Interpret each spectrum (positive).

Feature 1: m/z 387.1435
> 178.077, 56
> 179.085, 52 [C14H11+]
> 181.101, 30
> 193.101, 86 [C15H13+]
> 194.109, 35
> 195.116, 33
> 207.064, 29
> 209.096, 40
> 211.112, 40 [C15H15O+]
> 221.096, 261 [C16H13O+]
> 222.104, 123 [C16H14O+•]
> 223.111, 33
> 225.091, 34
> 235.075, 33
> 237.127, 44 [C17H17O+]
> 239.107, 69 [C16H15O2+]
> 249.091, 500 [C17H13O2+]
> 250.098, 47
> 251.106, 42
> 253.122, 37
> 267.101, 82 [C17H15O3+]
> 277.086, 343 [C18H13O3+]
> 281.117, 999 [C18H17O3+]
> 295.096, 59
> 309.112, 851 [C19H17O4+ (C2H6O3 lost)]
> 327.122, 33
> 341.137, 54
> 355.117, 206 [C20H19O6+ (CH4O lost)]
Interpretation: Likely formula C21H22O7 ([M+H]+, ion C21H23O7+). (p = 0.78). Retention time: 314 s.
Ranked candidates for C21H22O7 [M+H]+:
  0.32 C=C1C(=O)C23CC1(OC)CCC2C12C=CC(=O)C(C)(C(=O)O1)C2C3C(=O)OC
  0.68 other

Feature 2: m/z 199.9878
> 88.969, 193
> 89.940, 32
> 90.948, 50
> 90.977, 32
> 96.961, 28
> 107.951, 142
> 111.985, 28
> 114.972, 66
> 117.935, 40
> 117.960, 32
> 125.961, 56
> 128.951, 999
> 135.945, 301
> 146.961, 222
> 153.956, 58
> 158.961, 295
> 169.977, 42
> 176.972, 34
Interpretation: Reads as inorganic or metal-containing ion. (p = 0.80). Retention time: 325 s.

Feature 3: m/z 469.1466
> 197.021, 237 [C10H6NaO3+]
> 198.029, 136 [C10H7NaO3+•]
> 199.036, 111 [C10H8NaO3+]
> 202.060, 21
> 213.052, 57 [C11H10NaO3+]
> 217.083, 66 [C11H14NaO3+]
> 229.047, 999 [C11H10NaO4+]
> 231.063, 188 [C11H12NaO4+]
> 245.078, 224 [C12H14NaO4+]
> 373.068, 137
> 377.099, 62
> 391.114, 61
> 395.146, 38
> 405.094, 183
> 409.125, 23
> 419.110, 43
> 423.141, 41 [C22H24NaO7+ (CH2O2 lost)]
> 437.120, 257 [C22H22NaO8+ (CH4O lost)]
> 451.136, 141 [C23H24NaO8+ (H2O lost)]
> 469.147, 85 [C23H26NaO9+ precursor]
Interpretation: Ion formula probably C23H26NaO9+. May be an in-source fragment. (p = 0.76). Retention time: 313 s.

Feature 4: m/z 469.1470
> 197.021, 222 [C10H6NaO3+]
> 198.029, 135 [C10H7NaO3+•]
> 199.036, 97 [C10H8NaO3+]
> 213.052, 49 [C11H10NaO3+]
> 217.084, 82 [C11H14NaO3+]
> 229.047, 999 [C11H10NaO4+]
> 231.062, 201 [C11H12NaO4+]
> 245.078, 344 [C12H14NaO4+]
> 316.818, 20
> 345.073, 30
> 373.067, 175
> 377.099, 73 [C20H18NaO6+ (C3H8O3 lost)]
> 391.114, 79
> 395.146, 37
> 405.094, 193
> 419.110, 48
> 423.139, 59
> 437.120, 259 [C22H22NaO8+ (CH4O lost)]
> 442.012, 21
> 451.136, 151 [C23H24NaO8+ (H2O lost)]
> 469.146, 109 [C23H26NaO9+ precursor]
Interpretation: Ion formula probably C23H26NaO9+. Another ion of the same compound would help confirm this. (p = 0.88). Retention time: 323 s.

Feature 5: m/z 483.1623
> 119.086, 307 [C9H11+]
> 135.081, 56 [C9H11O+]
> 198.028, 35
> 213.052, 155 [C11H10NaO3+]
> 217.083, 280 [C11H14NaO3+]
> 229.048, 42 [C11H10NaO4+]
> 244.072, 36
> 245.078, 999 [C12H14NaO4+]
> 275.088, 22
> 387.082, 31
> 391.115, 56 [C21H20NaO6+ (C3H8O3 lost)]
> 395.145, 23
> 419.110, 83
> 423.142, 80 [C22H24NaO7+ (C2H4O2 lost)]
> 451.136, 399 [C23H24NaO8+ (CH4O lost)]
> 483.162, 64 [C24H28NaO9+ precursor]
Interpretation: Likely formula C24H28O9 ([M+Na]+, ion C24H28NaO9+). (p = 0.83). Retention time: 318 s.
Ranked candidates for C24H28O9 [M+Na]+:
  0.44 COC(=O)C=CC1=CC2C(=O)C(OC)(OC)C1C(C(=O)OC)C2c1ccc(OC)c(OC)c1
  0.03 CC=CC1=CC2(OC)C(=O)C(OC)(OC)C1C(C(=O)OC)C2c1cc(OC)c2c(c1)OCO2 (in silico)
  0.53 other

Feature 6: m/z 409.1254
> 175.073, 93 [C9H12NaO2+]
> 197.021, 256 [C10H6NaO3+]
> 198.029, 53
> 201.052, 20
> 202.060, 174 [C10H11NaO3+•]
> 203.068, 999 [C10H12NaO3+]
> 211.036, 25
> 229.047, 872 [C11H10NaO4+]
> 230.055, 42
> 349.105, 55 [C19H18NaO5+ (C2H4O2 lost)]
> 353.137, 54 [C19H22NaO5+ (C2O2 lost)]
> 363.121, 22
> 381.131, 63 [C20H22NaO6+ (CO lost)]
> 409.126, 258 [C21H22NaO7+ precursor]
Interpretation: Likely formula C21H22O7 ([M+Na]+, ion C21H22NaO7+). (p = 0.85). Retention time: 319 s.

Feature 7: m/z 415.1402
> 91.055, 30
> 107.086, 27
> 119.086, 999 [C9H11+]
> 135.080, 51 [C9H11O+]
> 159.044, 110 [C10H7O2+]
> 175.039, 22
> 189.054, 65 [C11H9O3+]
> 190.062, 77
> 191.070, 301 [C11H11O3+]
> 207.065, 23
> 305.081, 20
> 365.102, 64 [C21H17O6+ (CH6O2 lost)]
> 397.128, 74 [C22H21O7+ (H2O lost)]
> 415.137, 21 [C22H23O8+ precursor]
Interpretation: The ion is C22H23O8+. This scan alone may not settle the call. (p = 0.95). Retention time: 323 s.

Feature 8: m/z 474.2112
> 159.045, 184 [C10H7O2+]
> 189.054, 219 [C11H9O3+]
> 190.063, 39
> 191.070, 999 [C11H11O3+]
> 365.101, 216
> 397.076, 50
> 397.128, 864 [C22H21O7+ (C3H11NO lost)]
> 407.690, 26
Interpretation: Tentatively CCOC(=O)C=Cc1ccc(OCOc2ccc(C=CC(=O)OCC)cc2OC)c(OC)c1 or a related isomer (C25H28O8, [M+NH4]+). Likely class: Cinnamic acids and derivatives. (p = 0.51). Retention time: 313 s.

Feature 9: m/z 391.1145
> 149.023, 999 [C8H5O3+]
> 167.034, 75 [C8H7O4+]
> 359.088, 52
> 363.120, 563 [C20H20NaO5+ (CO lost)]
> 391.115, 289 [C21H20NaO6+ precursor]
Interpretation: Ion formula probably C21H20NaO6+. (p = 0.82). Retention time: 323 s.

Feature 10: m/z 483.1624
> 213.052, 149 [C11H10NaO3+]
> 217.083, 303 [C11H14NaO3+]
> 229.047, 33
> 245.078, 999 [C12H14NaO4+]
> 391.115, 21
> 419.110, 33
> 423.141, 56 [C22H24NaO7+ (C2H4O2 lost)]
> 451.136, 282 [C23H24NaO8+ (CH4O lost)]
> 483.163, 32 [C24H28NaO9+ precursor]
Interpretation: Ion formula probably C24H28NaO9+. (p = 0.62). Retention time: 324 s.
Ranked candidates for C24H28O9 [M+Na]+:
  0.36 COC(=O)C=CC1=CC2C(=O)C(OC)(OC)C1C(C(=O)OC)C2c1ccc(OC)c(OC)c1
  0.64 other

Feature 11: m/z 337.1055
> 81.070, 47 [C6H9+]
> 140.830, 46
> 189.055, 102 [C11H9O3+]
> 193.101, 158 [C15H13+]
> 200.976, 40
> 221.096, 423 [C16H13O+]
> 235.076, 61 [C16H11O2+]
> 237.092, 43 [C16H13O2+]
> 249.091, 999 [C17H13O2+ (C3H4O3 lost)]
> 253.122, 53 [C17H17O2+ (C3O3 lost)]
> 267.100, 50
> 277.086, 668 [C18H13O3+ (C2H4O2 lost)]
> 281.117, 89
> 291.101, 64 [C19H15O3+ (CH2O2 lost)]
> 305.081, 144 [C19H13O4+ (CH4O lost)]
> 309.112, 363 [C19H17O4+ (CO lost)]
> 319.092, 47
> 337.107, 193 [C20H17O5+ precursor]
Interpretation: Ion formula probably C20H17O5+. (p = 0.66). Retention time: 317 s.

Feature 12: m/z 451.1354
> 189.054, 25
> 197.021, 26
> 198.029, 32
> 213.052, 177 [C11H10NaO3+]
> 217.083, 338 [C11H14NaO3+]
> 229.047, 55 [C11H10NaO4+]
> 244.070, 27
> 245.078, 999 [C12H14NaO4+]
> 391.115, 42 [C21H20NaO6+ (C2H4O2 lost)]
> 395.146, 22
> 419.111, 44 [C22H20NaO7+ (CH4O lost)]
> 423.141, 52 [C22H24NaO7+ (CO lost)]
> 451.135, 84 [C23H24NaO8+ precursor]
Interpretation: Likely formula C23H24O8 ([M+Na]+, ion C23H24NaO8+). (p = 0.87). Retention time: 320 s.

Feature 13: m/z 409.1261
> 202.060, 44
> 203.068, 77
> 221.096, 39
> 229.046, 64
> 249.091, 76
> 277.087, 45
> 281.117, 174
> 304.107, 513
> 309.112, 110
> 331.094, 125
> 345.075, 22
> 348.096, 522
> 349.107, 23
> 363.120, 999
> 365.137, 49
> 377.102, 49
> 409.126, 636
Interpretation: Formula candidates: C21H22NaO7+ (score 0.33, explains 92%). Retention time: 314 s.

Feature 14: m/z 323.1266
> 90.977, 39
> 131.050, 59 [C9H7O+]
> 145.065, 705 [C10H9O+]
> 159.044, 300 [C10H7O2+]
> 163.076, 91 [C10H11O2+]
> 191.070, 174 [C11H11O3+]
> 220.088, 78
> 235.111, 286
> 248.083, 98
> 263.106, 420 [C18H15O2+ (C2H4O2 lost)]
> 274.101, 48
> 286.871, 46
> 291.101, 999 [C19H15O3+ (CH4O lost)]
> 323.126, 99 [C20H19O4+ precursor]
Interpretation: Ion formula probably C20H19O4+. (p = 0.70). Retention time: 329 s.

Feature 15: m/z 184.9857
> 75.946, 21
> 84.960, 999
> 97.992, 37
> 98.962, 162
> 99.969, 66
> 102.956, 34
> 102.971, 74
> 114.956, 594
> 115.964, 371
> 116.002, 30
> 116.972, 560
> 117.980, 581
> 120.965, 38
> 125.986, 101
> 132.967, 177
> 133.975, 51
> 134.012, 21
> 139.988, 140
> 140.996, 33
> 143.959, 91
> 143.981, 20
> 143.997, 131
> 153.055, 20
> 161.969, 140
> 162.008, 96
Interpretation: Reads as inorganic or metal-containing ion. (p = 0.80). Retention time: 325 s.

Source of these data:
Organism or sample type: Stachytarpheta cayennensis
Mass spectrometer: Q Exactive
Method: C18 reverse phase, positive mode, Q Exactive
Latitude and longitude as deposited: 21.63 N, 158.04 W
Extract: methanol-water (4:1)
Material: plant
Title: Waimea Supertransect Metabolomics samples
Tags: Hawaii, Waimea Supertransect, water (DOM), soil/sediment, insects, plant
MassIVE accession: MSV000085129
